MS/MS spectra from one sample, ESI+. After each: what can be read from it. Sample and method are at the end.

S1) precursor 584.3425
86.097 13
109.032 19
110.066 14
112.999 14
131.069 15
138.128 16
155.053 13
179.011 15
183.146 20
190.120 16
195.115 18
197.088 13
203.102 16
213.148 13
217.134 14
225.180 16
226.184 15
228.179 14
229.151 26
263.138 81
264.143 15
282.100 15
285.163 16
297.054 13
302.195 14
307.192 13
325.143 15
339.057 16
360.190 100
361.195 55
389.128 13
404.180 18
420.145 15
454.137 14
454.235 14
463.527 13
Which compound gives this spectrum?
By mass alone: 138.128 C9H16N+, 86.097 C5H12N+. Formula: undetermined. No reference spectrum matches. Observed at 4.7 min.

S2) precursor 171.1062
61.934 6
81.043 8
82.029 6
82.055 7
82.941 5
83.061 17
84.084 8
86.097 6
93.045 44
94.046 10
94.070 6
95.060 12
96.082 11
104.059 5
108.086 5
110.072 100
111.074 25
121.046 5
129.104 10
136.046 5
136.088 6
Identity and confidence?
Formula: undetermined. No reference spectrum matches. Observed at 0.8 min.

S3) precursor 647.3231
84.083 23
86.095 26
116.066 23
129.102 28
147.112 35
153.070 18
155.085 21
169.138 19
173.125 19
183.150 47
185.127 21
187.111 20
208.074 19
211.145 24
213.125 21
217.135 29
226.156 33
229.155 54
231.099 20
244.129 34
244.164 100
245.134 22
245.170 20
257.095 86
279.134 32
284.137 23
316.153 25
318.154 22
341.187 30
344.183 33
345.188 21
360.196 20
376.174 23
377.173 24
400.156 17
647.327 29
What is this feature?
By mass alone: 155.085 C12H11+, 86.095 C5H12N+. Formula: undetermined. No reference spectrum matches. Observed at 3.8 min.

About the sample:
Organism listed for the study: Homo sapiens
Mass spectrometer: maXis
Preparation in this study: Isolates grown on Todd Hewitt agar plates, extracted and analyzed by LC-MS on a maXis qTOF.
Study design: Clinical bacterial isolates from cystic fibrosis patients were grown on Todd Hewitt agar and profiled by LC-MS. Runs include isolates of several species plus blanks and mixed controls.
Medium: Todd Hewitt agar
Material: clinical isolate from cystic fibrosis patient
Study: CF Strains Todd Hewitt Agar
